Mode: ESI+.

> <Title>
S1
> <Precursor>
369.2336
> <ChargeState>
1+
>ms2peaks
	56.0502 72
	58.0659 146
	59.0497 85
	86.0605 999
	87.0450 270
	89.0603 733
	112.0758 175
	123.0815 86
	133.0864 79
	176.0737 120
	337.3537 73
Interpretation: Fragments with one fitting formula: 133.0864 C6H13O3+, 112.0758 C6H10NO+, 89.0603 C4H9O2+, 86.0605 C4H8NO+, 59.0497 C3H7O+, 56.0502 C3H6N+. Commonly read as 89.0603 (polyethylene glycol unit), though other structures fit. No formula scored well. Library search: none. RT = 9.1 min Collision energy 30.

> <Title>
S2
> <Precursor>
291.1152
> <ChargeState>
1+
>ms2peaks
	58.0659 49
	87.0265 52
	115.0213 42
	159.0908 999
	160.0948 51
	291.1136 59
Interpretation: Best ion formula, uncertain: C15H19N2O2S+. This ion alone may not settle the call. RT = 9.1 min Collision energy 30.

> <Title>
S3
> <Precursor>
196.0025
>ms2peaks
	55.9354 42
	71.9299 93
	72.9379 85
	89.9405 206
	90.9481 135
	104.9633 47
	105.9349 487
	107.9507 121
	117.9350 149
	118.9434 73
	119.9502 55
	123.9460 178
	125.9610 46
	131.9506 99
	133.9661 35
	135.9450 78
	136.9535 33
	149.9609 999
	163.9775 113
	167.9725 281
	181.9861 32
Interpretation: Reads as inorganic or metal-containing ion. RT = 9.1 min Collision energy 30.

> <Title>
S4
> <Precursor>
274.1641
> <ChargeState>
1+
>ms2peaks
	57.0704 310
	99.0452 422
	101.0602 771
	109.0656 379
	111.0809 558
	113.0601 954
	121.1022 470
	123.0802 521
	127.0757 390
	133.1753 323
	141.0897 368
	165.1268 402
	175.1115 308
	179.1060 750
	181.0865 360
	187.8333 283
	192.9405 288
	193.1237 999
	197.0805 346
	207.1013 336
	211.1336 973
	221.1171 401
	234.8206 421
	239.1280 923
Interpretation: Likely formula C13H20O5 ([M+NH4]+, ion C13H24NO5+). This scan alone may not settle the call. RT = 9.0 min Collision energy 30.
Fragment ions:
  m/z 239.1280 C13H19O4+ loss of H2O + NH3
  m/z 221.1171 C13H17O3+ loss of 2 H2O + NH3
  m/z 211.1336 C12H19O3+ loss of CH5NO2
  m/z 207.1013 C12H15O3+ loss of CH9NO2
  m/z 197.0805 C10H13O4+ loss of C3H11NO
  m/z 193.1237 C12H17O2+ loss of CH7NO3
  m/z 181.0865 C10H13O3+ loss of C3H11NO2
  m/z 175.1115 C12H15O+ loss of CH9NO4
  m/z 127.0757 C7H11O2+
  m/z 123.0802 C8H11O+
  m/z 121.1022 C9H13+
  m/z 113.0601 C6H9O2+
  m/z 111.0809 C7H11O+
  m/z 109.0656 C7H9O+
  m/z 101.0602 C5H9O2+
  m/z 99.0452 C5H7O2+
  m/z 57.0704 C4H9+

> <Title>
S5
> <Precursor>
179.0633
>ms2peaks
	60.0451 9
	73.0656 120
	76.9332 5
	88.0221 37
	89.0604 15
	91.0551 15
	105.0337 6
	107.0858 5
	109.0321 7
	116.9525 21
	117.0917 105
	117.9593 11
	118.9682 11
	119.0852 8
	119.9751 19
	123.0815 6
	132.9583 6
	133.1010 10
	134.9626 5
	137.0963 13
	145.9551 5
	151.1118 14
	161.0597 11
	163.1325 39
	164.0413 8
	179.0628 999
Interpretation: Fragments with one fitting formula: 117.0917 C6H13O2+, 91.0551 C7H7+. No formula scored well. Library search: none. RT = 9.1 min Collision energy 30.

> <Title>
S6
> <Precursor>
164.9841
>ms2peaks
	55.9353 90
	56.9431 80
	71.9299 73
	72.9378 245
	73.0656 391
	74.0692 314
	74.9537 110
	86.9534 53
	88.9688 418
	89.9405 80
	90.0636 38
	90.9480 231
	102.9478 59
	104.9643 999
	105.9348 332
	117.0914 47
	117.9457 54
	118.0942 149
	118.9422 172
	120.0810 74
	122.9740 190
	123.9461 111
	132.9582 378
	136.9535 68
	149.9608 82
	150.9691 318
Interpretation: Reads as inorganic or metal-containing ion. RT = 9.0 min Collision energy 30.

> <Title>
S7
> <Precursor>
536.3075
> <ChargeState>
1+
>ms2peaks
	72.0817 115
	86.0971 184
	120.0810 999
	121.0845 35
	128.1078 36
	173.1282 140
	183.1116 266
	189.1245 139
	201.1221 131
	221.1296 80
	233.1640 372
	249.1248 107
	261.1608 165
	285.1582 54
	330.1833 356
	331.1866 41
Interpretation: Fragments with one fitting formula: 120.0810 C8H10N+, 86.0971 C5H12N+. Commonly read as 120.0810 (phenylalanine immonium), 86.0971 (leucine or isoleucine immonium), though other structures fit. No formula scored well. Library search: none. RT = 9.1 min Collision energy 30.

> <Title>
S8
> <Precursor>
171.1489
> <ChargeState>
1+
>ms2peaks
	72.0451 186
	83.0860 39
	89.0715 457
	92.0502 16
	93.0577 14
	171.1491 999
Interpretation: [M+H]+ of C9H18N2O; best candidate, uncertain: 3-Cyclohexyl-1,1-dimethylurea, CN(C)C(=O)NC1CCCCC1. RT = 9.1 min Collision energy 30.
Fragment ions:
  m/z 171.1491 precursor
  m/z 89.0715 C3H9N2O+ loss of C6H10
  m/z 83.0860 C6H11+ loss of C3H8N2O
  m/z 72.0451 C3H6NO+ loss of C6H13N
Chance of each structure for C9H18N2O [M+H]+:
  3-Cyclohexyl-1,1-dimethylurea, CN(C)C(=O)NC1CCCCC1 (66%)
  not listed (34%)

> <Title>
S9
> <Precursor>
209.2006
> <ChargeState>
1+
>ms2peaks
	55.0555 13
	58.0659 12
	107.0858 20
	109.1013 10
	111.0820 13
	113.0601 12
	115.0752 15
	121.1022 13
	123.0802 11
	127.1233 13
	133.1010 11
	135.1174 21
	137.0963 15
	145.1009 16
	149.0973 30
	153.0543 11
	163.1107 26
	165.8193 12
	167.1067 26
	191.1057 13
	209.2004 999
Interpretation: Best ion formula, uncertain: C13H25N2+. The call may need more than this one scan. RT = 9.1 min Collision energy 30.

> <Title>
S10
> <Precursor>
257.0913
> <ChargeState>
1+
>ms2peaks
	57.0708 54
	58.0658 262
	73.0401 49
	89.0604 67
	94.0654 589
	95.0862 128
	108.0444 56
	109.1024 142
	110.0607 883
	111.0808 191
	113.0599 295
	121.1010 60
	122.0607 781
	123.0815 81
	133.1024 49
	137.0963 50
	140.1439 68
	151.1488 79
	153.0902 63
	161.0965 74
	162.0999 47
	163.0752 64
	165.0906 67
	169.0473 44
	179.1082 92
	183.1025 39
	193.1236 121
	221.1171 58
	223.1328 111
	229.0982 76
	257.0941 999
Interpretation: Best ion formula, uncertain: C14H13N2O3+. RT = 9.1 min Collision energy 30.
Fragment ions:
  m/z 257.0941 precursor
  m/z 229.0982 C13H13N2O2+ loss of CO
  m/z 163.0752 C10H11O2+ loss of C4H2N2O
  m/z 161.0965 C11H13O+ loss of C3N2O2
  m/z 122.0607 C7H8NO+
  m/z 113.0599 C6H9O2+
  m/z 110.0607 C6H8NO+
  m/z 108.0444 C6H6NO+
  m/z 94.0654 C6H8N+
  m/z 73.0401 C2H5N2O+

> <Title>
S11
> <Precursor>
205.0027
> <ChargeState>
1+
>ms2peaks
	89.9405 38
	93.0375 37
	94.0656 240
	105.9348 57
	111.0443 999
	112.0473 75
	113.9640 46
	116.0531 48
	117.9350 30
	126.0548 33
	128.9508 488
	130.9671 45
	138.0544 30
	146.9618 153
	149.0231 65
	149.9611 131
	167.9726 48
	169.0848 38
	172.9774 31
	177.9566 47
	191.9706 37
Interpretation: Reads as inorganic or metal-containing ion. RT = 9.1 min Collision energy 30.

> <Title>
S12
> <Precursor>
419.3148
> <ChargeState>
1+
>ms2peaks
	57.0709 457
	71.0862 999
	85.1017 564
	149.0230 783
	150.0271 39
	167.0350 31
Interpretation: Fragments with one fitting formula: 85.1017 C6H13+, 71.0862 C5H11+. No formula scored well. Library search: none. RT = 9.1 min Collision energy 30.

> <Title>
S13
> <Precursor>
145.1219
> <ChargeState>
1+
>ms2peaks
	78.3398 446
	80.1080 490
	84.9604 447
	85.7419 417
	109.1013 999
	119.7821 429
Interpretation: Likely formula C8H16O2 ([M+H]+, ion C8H17O2+). Much of the strong signal is not assigned to this ion. RT = 9.1 min Collision energy 30.

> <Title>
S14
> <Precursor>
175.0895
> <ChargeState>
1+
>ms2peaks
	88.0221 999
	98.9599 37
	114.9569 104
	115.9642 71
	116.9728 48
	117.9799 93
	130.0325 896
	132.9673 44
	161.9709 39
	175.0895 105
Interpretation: Likely formula C7H14N2OS ([M+H]+, ion C7H15N2OS+). RT = 9.1 min Collision energy 30.
Fragment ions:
  m/z 175.0895 precursor
  m/z 130.0325 C5H8NOS+ loss of C2H7N
  m/z 88.0221 C3H6NS+ loss of C4H9NO
Chance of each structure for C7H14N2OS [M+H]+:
  N,N-dimethylmorpholine-4-carbothioamide, CN(C)C(=S)N1CCOCC1 (37%)
  not listed (63%)

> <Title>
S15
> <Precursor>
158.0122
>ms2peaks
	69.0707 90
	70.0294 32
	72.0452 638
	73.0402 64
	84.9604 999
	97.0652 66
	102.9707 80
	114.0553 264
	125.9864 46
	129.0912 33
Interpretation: No formula scored well. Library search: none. RT = 9.1 min Collision energy 30.

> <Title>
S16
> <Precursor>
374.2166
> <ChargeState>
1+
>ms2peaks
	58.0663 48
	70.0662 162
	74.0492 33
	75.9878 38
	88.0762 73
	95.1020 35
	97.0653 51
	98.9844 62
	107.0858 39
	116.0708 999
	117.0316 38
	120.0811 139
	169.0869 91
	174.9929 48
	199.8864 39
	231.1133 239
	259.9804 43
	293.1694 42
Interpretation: Fragments with one fitting formula: 169.0869 C9H13O3+, 120.0811 C8H10N+, 116.0708 C5H10NO2+, 97.0653 C6H9O+, 88.0762 C4H10NO+. No formula scored well. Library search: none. RT = 9.0 min Collision energy 30.

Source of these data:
Source: Homo sapiens
Instrument: Agilent 6545 QTOF
Preparation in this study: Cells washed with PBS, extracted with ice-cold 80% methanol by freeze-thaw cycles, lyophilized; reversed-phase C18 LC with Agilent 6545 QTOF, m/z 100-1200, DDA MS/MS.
Strain: MDA-MB-231
Extract: 80% methanol
Genotype: control (empty vector)
Material: breast cancer cells
Sample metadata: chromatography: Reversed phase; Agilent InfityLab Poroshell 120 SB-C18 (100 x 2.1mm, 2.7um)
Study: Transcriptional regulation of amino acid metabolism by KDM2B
